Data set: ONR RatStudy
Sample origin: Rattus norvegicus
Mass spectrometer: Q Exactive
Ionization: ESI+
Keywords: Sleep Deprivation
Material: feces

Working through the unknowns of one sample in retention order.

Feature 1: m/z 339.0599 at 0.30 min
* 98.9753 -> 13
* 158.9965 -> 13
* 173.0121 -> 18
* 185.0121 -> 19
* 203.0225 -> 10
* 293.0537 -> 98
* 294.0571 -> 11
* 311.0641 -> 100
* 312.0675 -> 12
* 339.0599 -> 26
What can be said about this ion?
Reads as metal adduct ion. Estimated probability 0.72.

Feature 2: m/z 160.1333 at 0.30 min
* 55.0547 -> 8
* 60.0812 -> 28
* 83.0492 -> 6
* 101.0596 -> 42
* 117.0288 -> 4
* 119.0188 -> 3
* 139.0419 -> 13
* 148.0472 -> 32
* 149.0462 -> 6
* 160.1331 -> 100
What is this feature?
Composition C8H18NO2+; not identified further. This scan alone may not settle the call. Estimated probability 0.98.
Peaks:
  160.1331: C8H18NO2+ (precursor)
  101.0596: C5H9O2+
  83.0492: C5H7O+
  60.0812: C3H10N+
  55.0547: C4H7+

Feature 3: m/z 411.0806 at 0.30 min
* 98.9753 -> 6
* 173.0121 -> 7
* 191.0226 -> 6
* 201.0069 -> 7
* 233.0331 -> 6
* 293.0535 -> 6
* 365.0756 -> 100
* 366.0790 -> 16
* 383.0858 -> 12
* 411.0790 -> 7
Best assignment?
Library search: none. No formula scored well. Neutral losses: CO to 383.0858, CH2O2 to 365.0756.

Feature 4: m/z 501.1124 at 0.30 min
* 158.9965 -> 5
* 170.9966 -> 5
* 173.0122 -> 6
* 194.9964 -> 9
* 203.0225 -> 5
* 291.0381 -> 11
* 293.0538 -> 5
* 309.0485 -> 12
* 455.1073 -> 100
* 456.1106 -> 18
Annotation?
Reads as metal adduct ion. Estimated probability 0.56.

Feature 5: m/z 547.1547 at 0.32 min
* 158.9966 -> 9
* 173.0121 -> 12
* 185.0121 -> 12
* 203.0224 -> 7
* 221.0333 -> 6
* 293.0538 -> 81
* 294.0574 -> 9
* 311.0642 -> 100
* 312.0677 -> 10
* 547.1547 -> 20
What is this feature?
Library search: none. Tentative formulas, best first: C17H33N4O12P2+ (100% of fragment height).

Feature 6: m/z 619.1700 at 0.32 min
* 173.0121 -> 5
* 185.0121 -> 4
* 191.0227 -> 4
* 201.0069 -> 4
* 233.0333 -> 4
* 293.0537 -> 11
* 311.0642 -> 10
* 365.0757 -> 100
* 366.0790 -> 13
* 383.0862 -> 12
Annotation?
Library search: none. Tentative formulas, best first: C26H37O13P2+ (100% of fragment height).

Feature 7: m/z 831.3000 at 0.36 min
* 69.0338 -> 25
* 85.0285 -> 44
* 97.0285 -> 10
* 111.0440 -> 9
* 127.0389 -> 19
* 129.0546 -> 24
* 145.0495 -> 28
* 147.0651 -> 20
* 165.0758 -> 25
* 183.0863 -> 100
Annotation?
Ion C30H55O26+, likely [M+H]+ of C30H54O26; structure open. Estimated probability 0.74.
Peaks:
  183.0863: C6H15O6+
  165.0758: C6H13O5+
  147.0651: C6H11O4+
  145.0495: C6H9O4+
  129.0546: C6H9O3+
  127.0389: C6H7O3+
  111.0440: C6H7O2+
  97.0285: C5H5O2+
  85.0285: C4H5O2+
  69.0338: C4H5O+

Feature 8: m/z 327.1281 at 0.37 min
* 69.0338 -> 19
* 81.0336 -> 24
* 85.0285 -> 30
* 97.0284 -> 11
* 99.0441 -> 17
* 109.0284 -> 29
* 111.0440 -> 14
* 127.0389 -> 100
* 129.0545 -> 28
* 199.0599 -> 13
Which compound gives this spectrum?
Composition C12H23O10+; not identified further. Likely class: Fatty Acyls. Estimated probability 1.00.
Candidates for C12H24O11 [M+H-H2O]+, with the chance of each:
  maltitol, OCC(O)C(O)C(OC1OC(CO)C(O)C(O)C1O)C(O)CO: 0.28
  alpha-Galf-(1->2)-Gal-OH, OCC(O)C(O)C(O)C(CO)OC1OC(C(O)CO)C(O)C1O: 0.03
  not listed: 0.69
Peaks:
  199.0599: C9H11O5+
  129.0545: C6H9O3+
  127.0389: C6H7O3+
  111.0440: C6H7O2+
  109.0284: C6H5O2+
  99.0441: C5H7O2+
  97.0284: C5H5O2+
  85.0285: C4H5O2+
  81.0336: C5H5O+
  69.0338: C4H5O+

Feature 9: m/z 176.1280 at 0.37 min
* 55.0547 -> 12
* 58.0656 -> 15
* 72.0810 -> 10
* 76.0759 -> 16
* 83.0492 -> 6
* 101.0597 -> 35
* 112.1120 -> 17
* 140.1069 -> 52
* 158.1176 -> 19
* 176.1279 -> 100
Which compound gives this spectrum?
Tentatively 5-(2-hydroxypropylamino)pentanoic acid, CC(O)CNCCCCC(=O)O (C8H17NO3, [M+H]+). Estimated probability 0.64.
Candidates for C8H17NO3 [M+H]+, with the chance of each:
  5-(2-hydroxypropylamino)pentanoic acid, CC(O)CNCCCCC(=O)O: 0.64
  not listed: 0.36
Peaks:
  176.1279: C8H18NO3+ (precursor)
  158.1176: C8H16NO2+
  140.1069: C8H14NO+
  112.1120: C7H14N+
  101.0597: C5H9O2+
  83.0492: C5H7O+
  76.0759: C3H10NO+
  72.0810: C4H10N+
  58.0656: C3H8N+
  55.0547: C4H7+

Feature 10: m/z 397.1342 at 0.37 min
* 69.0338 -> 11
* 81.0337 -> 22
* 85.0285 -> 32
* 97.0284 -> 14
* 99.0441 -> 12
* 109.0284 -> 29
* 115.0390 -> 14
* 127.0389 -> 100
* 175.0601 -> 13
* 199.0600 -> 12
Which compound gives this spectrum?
Ion C15H25O12+, likely [M+H]+ of C15H24O12; structure open. Estimated probability 0.71.
Peaks:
  199.0600: C9H11O5+
  175.0601: C7H11O5+
  127.0389: C6H7O3+
  115.0390: C5H7O3+
  109.0284: C6H5O2+
  99.0441: C5H7O2+
  97.0284: C5H5O2+
  85.0285: C4H5O2+
  81.0337: C5H5O+
  69.0338: C4H5O+

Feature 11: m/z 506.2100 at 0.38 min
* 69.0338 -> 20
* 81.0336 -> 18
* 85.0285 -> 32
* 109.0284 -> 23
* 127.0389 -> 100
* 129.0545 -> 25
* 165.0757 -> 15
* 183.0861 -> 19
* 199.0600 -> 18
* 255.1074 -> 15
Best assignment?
Ion formula probably C18H36NO15+. Estimated probability 0.78.
Peaks:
  255.1074: C9H19O8+
  199.0600: C9H11O5+
  183.0861: C6H15O6+
  165.0757: C6H13O5+
  129.0545: C6H9O3+
  127.0389: C6H7O3+
  109.0284: C6H5O2+
  85.0285: C4H5O2+
  81.0336: C5H5O+
  69.0338: C4H5O+

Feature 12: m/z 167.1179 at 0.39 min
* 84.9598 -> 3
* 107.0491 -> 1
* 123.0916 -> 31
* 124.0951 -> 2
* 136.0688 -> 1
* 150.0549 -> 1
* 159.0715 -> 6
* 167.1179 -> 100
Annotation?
Ion formula probably C9H15N2O+. Estimated probability 0.82.
Peaks:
  167.1179: C9H15N2O+ (precursor)
  123.0916: C7H11N2+

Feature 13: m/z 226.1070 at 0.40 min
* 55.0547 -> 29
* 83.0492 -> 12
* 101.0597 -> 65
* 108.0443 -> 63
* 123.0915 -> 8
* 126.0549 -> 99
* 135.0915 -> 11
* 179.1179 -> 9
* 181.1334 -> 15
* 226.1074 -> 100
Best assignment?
Ion C11H16NO4+, likely [M+H]+ of C11H15NO4; structure open. Estimated probability 0.80.
Candidates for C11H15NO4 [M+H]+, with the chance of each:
  5-(3-hydroxy-2-methyl-4-oxo-1-pyridinyl)pentanoic acid, Cc1c(O)c(=O)ccn1CCCCC(=O)O: 0.24
  not listed: 0.76
Peaks:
  226.1074: C11H16NO4+ (precursor)
  126.0549: C6H8NO2+
  108.0443: C6H6NO+
  101.0597: C5H9O2+
  83.0492: C5H7O+
  55.0547: C4H7+

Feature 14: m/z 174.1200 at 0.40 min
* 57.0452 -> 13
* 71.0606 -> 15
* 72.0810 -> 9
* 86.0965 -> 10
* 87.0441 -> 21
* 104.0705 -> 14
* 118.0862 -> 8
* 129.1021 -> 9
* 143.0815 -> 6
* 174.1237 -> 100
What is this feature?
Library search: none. No formula scored well.

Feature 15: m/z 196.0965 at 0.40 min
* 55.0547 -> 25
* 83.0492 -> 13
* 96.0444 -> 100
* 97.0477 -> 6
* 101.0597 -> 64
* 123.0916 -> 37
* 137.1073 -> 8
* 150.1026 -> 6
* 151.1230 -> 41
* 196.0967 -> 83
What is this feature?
Ion C10H14NO3+, likely [M+H]+ of C10H13NO3; structure open. Estimated probability 0.75.
Candidates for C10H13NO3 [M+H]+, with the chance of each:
  5-(4-oxo-1-pyridinyl)pentanoic acid, O=C(O)CCCCn1ccc(=O)cc1: 0.10
  not listed: 0.90
Peaks:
  196.0967: C10H14NO3+ (precursor)
  101.0597: C5H9O2+
  96.0444: C5H6NO+
  83.0492: C5H7O+
  55.0547: C4H7+

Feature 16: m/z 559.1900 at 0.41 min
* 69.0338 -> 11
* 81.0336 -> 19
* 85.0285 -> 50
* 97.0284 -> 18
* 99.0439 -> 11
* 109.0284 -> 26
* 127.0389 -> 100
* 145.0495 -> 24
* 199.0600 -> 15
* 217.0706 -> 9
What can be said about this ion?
Ion C21H35O17+, likely [M+H]+ of C21H34O17; structure open. Estimated probability 0.75.
Peaks:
  217.0706: C9H13O6+
  199.0600: C9H11O5+
  145.0495: C6H9O4+
  127.0389: C6H7O3+
  109.0284: C6H5O2+
  99.0439: C5H7O2+
  97.0284: C5H5O2+
  85.0285: C4H5O2+
  81.0336: C5H5O+
  69.0338: C4H5O+

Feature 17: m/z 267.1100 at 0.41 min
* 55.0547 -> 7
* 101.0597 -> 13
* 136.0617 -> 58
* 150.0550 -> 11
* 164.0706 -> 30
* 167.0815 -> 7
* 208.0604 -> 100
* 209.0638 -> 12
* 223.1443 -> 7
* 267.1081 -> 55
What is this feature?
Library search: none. No formula scored well. Small ions: 55.0547 C4H7+.

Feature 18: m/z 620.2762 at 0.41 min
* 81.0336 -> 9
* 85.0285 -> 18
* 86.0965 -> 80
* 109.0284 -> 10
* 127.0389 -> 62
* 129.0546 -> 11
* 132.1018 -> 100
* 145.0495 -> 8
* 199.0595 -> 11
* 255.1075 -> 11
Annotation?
Ion formula probably C24H46NO17+. Estimated probability 0.74.
Peaks:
  255.1075: C9H19O8+
  199.0595: C9H11O5+
  145.0495: C6H9O4+
  132.1018: C6H14NO2+
  129.0546: C6H9O3+
  127.0389: C6H7O3+
  109.0284: C6H5O2+
  86.0965: C5H12N+
  85.0285: C4H5O2+
  81.0336: C5H5O+

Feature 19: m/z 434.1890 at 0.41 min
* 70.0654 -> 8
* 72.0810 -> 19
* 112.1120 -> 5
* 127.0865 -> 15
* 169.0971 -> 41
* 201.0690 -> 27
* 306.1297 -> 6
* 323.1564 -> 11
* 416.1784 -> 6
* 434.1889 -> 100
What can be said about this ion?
Ion C17H32N5O4S2+, likely [M+H]+ of C17H31N5O4S2; structure open. Likely class: Carboxylic acids and derivatives. Estimated probability 0.87.
Peaks:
  434.1889: C17H32N5O4S2+ (precursor)
  416.1784: C17H30N5O3S2+
  323.1564: C12H27N4O2S2+
  306.1297: C12H24N3O2S2+
  169.0971: C8H13N2O2+
  127.0865: C6H11N2O+
  112.1120: C7H14N+
  72.0810: C4H10N+
  70.0654: C4H8N+

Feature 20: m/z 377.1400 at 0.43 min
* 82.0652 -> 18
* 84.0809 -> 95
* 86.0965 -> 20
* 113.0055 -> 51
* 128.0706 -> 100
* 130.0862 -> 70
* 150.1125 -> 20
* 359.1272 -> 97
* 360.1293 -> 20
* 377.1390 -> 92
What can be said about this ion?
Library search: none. No formula scored well. Small ions: 150.1125 C6H16NO3+, 86.0965 C5H12N+, 84.0809 C5H10N+, 82.0652 C5H8N+.

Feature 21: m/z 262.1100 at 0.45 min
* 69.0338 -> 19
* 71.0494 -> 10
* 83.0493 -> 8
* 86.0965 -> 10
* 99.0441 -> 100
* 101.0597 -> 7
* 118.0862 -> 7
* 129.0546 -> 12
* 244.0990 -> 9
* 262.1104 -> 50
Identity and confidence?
Ion formula probably C11H20NO4S+. Estimated probability 0.74.
Peaks:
  262.1104: C11H20NO4S+ (precursor)
  244.0990: C11H18NO3S+
  129.0546: C6H9O3+
  118.0862: C5H12NO2+
  101.0597: C5H9O2+
  99.0441: C5H7O2+
  86.0965: C5H12N+
  83.0493: C5H7O+
  71.0494: C4H7O+
  69.0338: C4H5O+

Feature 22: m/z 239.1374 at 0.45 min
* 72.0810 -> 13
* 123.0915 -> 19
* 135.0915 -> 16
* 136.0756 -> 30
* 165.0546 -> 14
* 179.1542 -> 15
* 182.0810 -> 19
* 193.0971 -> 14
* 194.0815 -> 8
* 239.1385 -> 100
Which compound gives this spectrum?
Ion C12H19N2O3+, likely [M+H]+ of C12H18N2O3; structure open. Estimated probability 0.81.
Candidates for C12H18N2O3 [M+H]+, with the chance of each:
  NCCCNC(Cc1ccc(O)cc1)C(=O)O: 0.37
  not listed: 0.63
Peaks:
  239.1385: C12H19N2O3+ (precursor)
  194.0815: C10H12NO3+
  193.0971: C10H13N2O2+
  182.0810: C9H12NO3+
  165.0546: C9H9O3+
  136.0756: C8H10NO+
  135.0915: C8H11N2+
  123.0915: C7H11N2+
  72.0810: C4H10N+

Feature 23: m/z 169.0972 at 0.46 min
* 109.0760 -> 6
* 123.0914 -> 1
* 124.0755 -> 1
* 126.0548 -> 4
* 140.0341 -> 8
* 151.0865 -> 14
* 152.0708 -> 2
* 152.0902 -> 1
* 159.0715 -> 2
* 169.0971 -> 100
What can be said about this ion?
Ion C8H13N2O2+, likely [M+H]+ of C8H12N2O2; structure open. Estimated probability 0.81.
Peaks:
  169.0971: C8H13N2O2+ (precursor)
  152.0708: C8H10NO2+
  151.0865: C8H11N2O+
  126.0548: C6H8NO2+
  124.0755: C7H10NO+
  123.0914: C7H11N2+
  109.0760: C6H9N2+

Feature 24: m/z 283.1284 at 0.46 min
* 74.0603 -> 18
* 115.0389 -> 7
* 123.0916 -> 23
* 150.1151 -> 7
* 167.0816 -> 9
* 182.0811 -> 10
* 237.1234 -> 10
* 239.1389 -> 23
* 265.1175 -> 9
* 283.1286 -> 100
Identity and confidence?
[M+H]+ of C13H18N2O5; probably Thr-Tyr, CC(O)C(N)C(=O)NC(Cc1ccc(O)cc1)C(=O)O or a near isomer. Likely class: Carboxylic acids and derivatives. Estimated probability 0.71.
Candidates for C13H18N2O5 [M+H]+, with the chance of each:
  Thr-Tyr, CC(O)C(N)C(=O)NC(Cc1ccc(O)cc1)C(=O)O: 0.71
  not listed: 0.29
Peaks:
  283.1286: C13H19N2O5+ (precursor)
  265.1175: C13H17N2O4+
  239.1389: C12H19N2O3+
  237.1234: C12H17N2O3+
  182.0811: C9H12NO3+
  167.0816: C8H11N2O2+
  150.1151: C9H14N2+•
  123.0916: C7H11N2+
  115.0389: C5H7O3+
  74.0603: C3H8NO+

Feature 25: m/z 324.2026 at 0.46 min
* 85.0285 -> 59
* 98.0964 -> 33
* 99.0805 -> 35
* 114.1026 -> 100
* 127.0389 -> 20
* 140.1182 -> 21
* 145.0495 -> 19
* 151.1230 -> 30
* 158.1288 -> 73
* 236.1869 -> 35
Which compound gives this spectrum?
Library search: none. Tentative formulas, best first: C15H26N5O3+ (93% of fragment height). Small ions: 151.1230 C9H15N2+, 98.0964 C6H12N+, 85.0285 C4H5O2+.

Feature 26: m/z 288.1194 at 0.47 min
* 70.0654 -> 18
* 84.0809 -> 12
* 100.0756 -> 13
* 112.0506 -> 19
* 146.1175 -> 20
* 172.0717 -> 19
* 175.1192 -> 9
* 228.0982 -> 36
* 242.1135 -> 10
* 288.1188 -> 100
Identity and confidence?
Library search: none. Tentative formulas, best first: C11H18N3O6+ (92% of fragment height). If right, neutral C11H17N3O6, [M+H]+. If C11H18N3O6+: fragments: 242.1135 C10H16N3O4+, 228.0982 C9H14N3O4+, 172.0717 C6H10N3O3+, 146.1175 C7H16NO2+, 112.0506 C4H6N3O+, 100.0756 C5H10NO+, 84.0809 C5H10N+, 70.0654 C4H8N+. Neutral losses: CH2O2 to 242.1135, C2H4O2 to 228.0982.

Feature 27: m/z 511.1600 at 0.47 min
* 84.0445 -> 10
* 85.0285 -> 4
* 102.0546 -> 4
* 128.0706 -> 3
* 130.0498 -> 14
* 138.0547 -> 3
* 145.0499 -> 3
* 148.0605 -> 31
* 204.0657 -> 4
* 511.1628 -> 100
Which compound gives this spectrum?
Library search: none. No formula scored well. Small ions: 130.0498 C5H8NO3+, 102.0546 C4H8NO2+, 85.0285 C4H5O2+, 84.0445 C4H6NO+.

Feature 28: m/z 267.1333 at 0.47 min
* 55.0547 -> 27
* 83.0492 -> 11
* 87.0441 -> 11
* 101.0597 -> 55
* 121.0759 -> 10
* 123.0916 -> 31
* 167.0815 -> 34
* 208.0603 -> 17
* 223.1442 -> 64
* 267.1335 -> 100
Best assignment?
Ion formula probably C13H19N2O4+. This ion alone may not settle the call. Estimated probability 0.83.
Peaks:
  267.1335: C13H19N2O4+ (precursor)
  223.1442: C12H19N2O2+
  208.0603: C10H10NO4+
  167.0815: C8H11N2O2+
  123.0916: C7H11N2+
  121.0759: C7H9N2+
  101.0597: C5H9O2+
  87.0441: C4H7O2+
  83.0492: C5H7O+
  55.0547: C4H7+

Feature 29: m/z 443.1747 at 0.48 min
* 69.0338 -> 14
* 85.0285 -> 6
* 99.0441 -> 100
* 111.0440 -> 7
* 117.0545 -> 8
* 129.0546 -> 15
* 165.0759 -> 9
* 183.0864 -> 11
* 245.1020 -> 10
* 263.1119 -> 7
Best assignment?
Ion formula probably C18H27N4O9+. This scan alone may not settle the call. Estimated probability 0.66.
Candidates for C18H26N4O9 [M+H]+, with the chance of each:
  NC(CO)C(=O)NC(CO)C(=O)NC(CO)C(=O)NC(Cc1ccc(O)cc1)C(=O)O (in silico): 0.13
  not listed: 0.87
Peaks:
  165.0759: C6H13O5+
  129.0546: C6H9O3+
  117.0545: C5H9O3+
  111.0440: C6H7O2+
  99.0441: C5H7O2+
  85.0285: C4H5O2+
  69.0338: C4H5O+

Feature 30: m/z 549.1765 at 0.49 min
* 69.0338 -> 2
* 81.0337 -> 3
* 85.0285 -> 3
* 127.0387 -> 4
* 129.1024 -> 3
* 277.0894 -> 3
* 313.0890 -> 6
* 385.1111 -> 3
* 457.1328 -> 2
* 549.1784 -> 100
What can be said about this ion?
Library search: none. No formula scored well. Small ions: 85.0285 C4H5O2+.

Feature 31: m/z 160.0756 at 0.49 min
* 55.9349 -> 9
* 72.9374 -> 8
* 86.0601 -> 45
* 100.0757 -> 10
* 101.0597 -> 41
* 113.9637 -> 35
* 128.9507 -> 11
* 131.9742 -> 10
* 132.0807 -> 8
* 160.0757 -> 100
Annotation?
Ion C10H10NO+, likely [M+H]+ of C10H9NO; structure open.

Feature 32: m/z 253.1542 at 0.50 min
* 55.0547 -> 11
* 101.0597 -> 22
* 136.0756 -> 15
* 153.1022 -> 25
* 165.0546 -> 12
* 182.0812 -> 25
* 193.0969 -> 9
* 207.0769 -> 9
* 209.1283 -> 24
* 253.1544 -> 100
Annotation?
[M+H]+ of C13H20N2O3; probably NCCCCNC(Cc1ccc(O)cc1)C(=O)O or a near isomer. Estimated probability 0.73.
Candidates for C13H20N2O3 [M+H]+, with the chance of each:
  NCCCCNC(Cc1ccc(O)cc1)C(=O)O: 0.39
  not listed: 0.61
Peaks:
  253.1544: C13H21N2O3+ (precursor)
  209.1283: C11H17N2O2+
  193.0969: C10H13N2O2+
  182.0812: C9H12NO3+
  165.0546: C9H9O3+
  153.1022: C8H13N2O+
  136.0756: C8H10NO+
  101.0597: C5H9O2+
  55.0547: C4H7+

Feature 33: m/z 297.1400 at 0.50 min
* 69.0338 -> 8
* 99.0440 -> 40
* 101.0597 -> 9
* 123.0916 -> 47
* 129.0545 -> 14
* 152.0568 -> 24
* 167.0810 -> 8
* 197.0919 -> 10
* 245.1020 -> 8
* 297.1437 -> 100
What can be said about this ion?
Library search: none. No formula scored well. Small ions: 123.0916 C7H11N2+.

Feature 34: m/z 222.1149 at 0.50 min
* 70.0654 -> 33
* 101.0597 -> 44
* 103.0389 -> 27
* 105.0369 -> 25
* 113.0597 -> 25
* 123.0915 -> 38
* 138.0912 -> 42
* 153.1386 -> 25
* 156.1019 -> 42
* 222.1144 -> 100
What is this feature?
Ion formula probably C9H20NO3S+. This spectrum alone may not be enough to confirm it. Estimated probability 0.82.
Peaks:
  222.1144: C9H20NO3S+ (precursor)
  156.1019: C8H14NO2+
  138.0912: C8H12NO+
  113.0597: C6H9O2+
  105.0369: C4H9OS+
  103.0389: C4H7O3+
  101.0597: C5H9O2+
  70.0654: C4H8N+
